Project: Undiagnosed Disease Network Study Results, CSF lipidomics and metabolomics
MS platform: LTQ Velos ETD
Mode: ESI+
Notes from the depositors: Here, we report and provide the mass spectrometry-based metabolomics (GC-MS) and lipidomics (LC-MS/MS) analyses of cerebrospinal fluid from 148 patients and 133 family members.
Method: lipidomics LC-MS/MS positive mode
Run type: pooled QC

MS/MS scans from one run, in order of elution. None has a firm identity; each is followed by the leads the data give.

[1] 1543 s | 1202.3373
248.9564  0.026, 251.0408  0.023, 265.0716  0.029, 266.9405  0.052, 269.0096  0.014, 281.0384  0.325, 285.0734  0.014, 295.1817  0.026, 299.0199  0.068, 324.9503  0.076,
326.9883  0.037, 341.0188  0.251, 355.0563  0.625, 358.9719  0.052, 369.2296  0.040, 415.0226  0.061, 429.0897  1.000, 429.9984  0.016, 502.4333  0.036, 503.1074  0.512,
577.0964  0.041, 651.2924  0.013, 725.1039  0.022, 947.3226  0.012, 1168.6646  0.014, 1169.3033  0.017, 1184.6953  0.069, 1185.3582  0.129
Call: Reads as siloxane background ion. A better scan would help confirm this.

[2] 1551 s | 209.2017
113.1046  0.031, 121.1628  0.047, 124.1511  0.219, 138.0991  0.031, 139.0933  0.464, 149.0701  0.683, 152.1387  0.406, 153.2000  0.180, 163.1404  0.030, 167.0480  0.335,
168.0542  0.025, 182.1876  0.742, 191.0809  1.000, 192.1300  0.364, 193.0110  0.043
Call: Composition C13H25N2+; not identified further. A better scan would help confirm this.

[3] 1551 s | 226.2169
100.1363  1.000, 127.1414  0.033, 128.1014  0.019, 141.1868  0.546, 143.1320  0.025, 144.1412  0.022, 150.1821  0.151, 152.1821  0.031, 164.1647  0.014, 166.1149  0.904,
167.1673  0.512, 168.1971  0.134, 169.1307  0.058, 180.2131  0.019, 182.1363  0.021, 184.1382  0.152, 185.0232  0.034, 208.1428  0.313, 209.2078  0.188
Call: Ion formula probably C14H28NO+. A better scan would help confirm this.
